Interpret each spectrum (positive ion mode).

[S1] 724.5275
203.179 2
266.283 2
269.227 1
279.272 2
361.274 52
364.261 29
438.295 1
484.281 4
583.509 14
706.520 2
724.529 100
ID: A weak lead: PE O-36:5, C41H74NO7P, [M+H]+. Retention 6.7 min.
Peaks: 203.179 C15H23+; 361.274 C23H37O3+; 364.261 C18H39NO4P+; 484.281 C25H43NO6P+; 583.509 C39H67O3+; 706.520 C41H73NO6P+; 724.529 precursor

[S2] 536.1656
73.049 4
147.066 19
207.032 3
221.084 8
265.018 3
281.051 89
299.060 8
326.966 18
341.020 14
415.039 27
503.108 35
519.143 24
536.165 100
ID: Likely siloxane background ion. Retention 6.9 min.

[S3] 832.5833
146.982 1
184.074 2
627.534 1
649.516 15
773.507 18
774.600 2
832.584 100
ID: Ion C46H84NNaO8P+, likely [M+Na]+ of C46H84NO8P; structure open. Likely class: Glycerophospholipids. Retention 7.0 min.
Peaks: 146.982 C2H5NaO4P+; 773.507 C43H75NaO8P+; 832.584 precursor

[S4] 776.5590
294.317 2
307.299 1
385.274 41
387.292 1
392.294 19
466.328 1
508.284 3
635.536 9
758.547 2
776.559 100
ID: A weak lead: PE O-40:7, C45H78NO7P, [M+H]+. Retention 7.2 min.
Peaks: 508.284 C27H43NO6P+; 776.559 precursor

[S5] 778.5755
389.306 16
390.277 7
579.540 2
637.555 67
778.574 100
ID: The ion is C45H81NO7P+. Retention 7.2 min.

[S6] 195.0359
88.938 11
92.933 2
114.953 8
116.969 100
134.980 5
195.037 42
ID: Likely inorganic or metal-containing ion. Retention 7.4 min.

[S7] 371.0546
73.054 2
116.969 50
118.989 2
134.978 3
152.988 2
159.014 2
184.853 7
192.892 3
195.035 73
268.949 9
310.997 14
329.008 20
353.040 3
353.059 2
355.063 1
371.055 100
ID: Likely metal adduct ion. Retention 7.6 min.

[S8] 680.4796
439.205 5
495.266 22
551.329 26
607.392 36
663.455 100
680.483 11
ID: Likely Tris(2,4-di-tert-butylphenyl)phosphate, CC(C)(C)c1ccc(OP(=O)(Oc2ccc(C(C)(C)C)cc2C(C)(C)C)Oc2ccc(C(C)(C)C)cc2C(C)(C)C)c(C(C)(C)C)c1 (C42H63O4P, [M+NH4]+). Likely class: Organic phosphoric acids and derivatives. Retention 7.6 min.
Structure candidates for C42H63O4P [M+NH4]+, most likely first: 0.73 Tris(2,4-di-tert-butylphenyl)phosphate, CC(C)(C)c1ccc(OP(=O)(Oc2ccc(C(C)(C)C)cc2C(C)(C)C)Oc2ccc(C(C)(C)C)cc2C(C)(C)C)c(C(C)(C)C)c1; 0.04 tris(3,5-ditert-butylphenyl) phosphate, CC(C)(C)c1cc(OP(=O)(Oc2cc(C(C)(C)C)cc(C(C)(C)C)c2)Oc2cc(C(C)(C)C)cc(C(C)(C)C)c2)cc(C(C)(C)C)c1; 0.23 something else
Peaks: 439.205 C26H32O4P+; 495.266 C30H40O4P+; 551.329 C34H48O4P+; 607.392 C38H56O4P+; 663.455 C42H64O4P+; 680.483 precursor

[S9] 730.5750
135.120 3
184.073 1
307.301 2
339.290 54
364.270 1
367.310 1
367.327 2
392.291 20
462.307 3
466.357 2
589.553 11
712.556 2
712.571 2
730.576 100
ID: A weak lead: PE O-36:2, C41H80NO7P, [M+H]+. Retention 7.7 min.
Peaks: 339.290 C21H39O3+; 392.291 C20H43NO4P+; 730.576 precursor

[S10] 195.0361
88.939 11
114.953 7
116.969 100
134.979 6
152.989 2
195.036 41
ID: Likely inorganic or metal-containing ion. Retention 7.8 min.

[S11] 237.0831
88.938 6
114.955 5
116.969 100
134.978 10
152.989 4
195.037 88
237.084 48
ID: Reads as calcium adduct ion (CaC8H21O3S+). Retention 7.9 min.

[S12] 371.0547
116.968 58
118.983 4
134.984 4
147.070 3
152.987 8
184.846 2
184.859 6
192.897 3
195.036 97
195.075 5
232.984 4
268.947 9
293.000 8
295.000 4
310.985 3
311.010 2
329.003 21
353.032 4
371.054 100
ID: Likely metal adduct ion. Retention 7.9 min.

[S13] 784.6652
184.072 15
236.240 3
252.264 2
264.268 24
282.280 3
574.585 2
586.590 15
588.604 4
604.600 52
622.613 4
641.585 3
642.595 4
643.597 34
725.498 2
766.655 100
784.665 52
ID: Ion C46H90NO8+, likely [M+H]+ of C46H89NO8; structure open. Likely class: Sphingolipids. This scan alone may not settle the call. Retention 7.9 min.
Peaks: 264.268 C18H34N+; 766.655 C46H88NO7+; 784.665 precursor

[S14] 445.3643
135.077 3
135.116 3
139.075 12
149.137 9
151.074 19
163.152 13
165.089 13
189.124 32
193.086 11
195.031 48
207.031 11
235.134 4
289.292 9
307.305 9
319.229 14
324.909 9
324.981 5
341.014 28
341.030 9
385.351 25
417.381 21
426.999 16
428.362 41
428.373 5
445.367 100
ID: Likely siloxane background ion. This scan alone may not settle the call. Retention 8.4 min.

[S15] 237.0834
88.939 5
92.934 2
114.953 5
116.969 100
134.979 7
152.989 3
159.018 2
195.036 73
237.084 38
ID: Reads as calcium adduct ion (CaC8H21O3S+). Retention 8.5 min.

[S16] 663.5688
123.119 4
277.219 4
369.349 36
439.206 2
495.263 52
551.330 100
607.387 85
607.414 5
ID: The ion is C45H75O3+. This scan alone may not settle the call. Retention 8.5 min.

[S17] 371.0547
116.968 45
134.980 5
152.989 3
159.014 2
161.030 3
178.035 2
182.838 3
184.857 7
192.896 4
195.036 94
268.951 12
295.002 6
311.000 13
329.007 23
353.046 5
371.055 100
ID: Likely metal adduct ion. Retention 8.6 min.

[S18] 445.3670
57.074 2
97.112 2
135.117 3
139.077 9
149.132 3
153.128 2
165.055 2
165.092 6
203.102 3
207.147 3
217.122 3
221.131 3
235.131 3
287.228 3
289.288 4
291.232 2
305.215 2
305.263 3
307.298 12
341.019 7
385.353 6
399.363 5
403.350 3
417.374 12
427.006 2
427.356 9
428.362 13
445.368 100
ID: The ion is C29H49O3+. This scan alone may not settle the call. Retention 8.8 min.

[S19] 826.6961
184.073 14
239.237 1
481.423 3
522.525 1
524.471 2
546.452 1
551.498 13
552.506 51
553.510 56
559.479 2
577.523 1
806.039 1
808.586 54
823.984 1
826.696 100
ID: Best ion formula, uncertain: C52H92NO6+. This scan alone may not settle the call. Retention 9.6 min.

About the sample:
Source given for the study: Homo sapiens/Rattus norvegicus
Method: QTOF positive mode
Study: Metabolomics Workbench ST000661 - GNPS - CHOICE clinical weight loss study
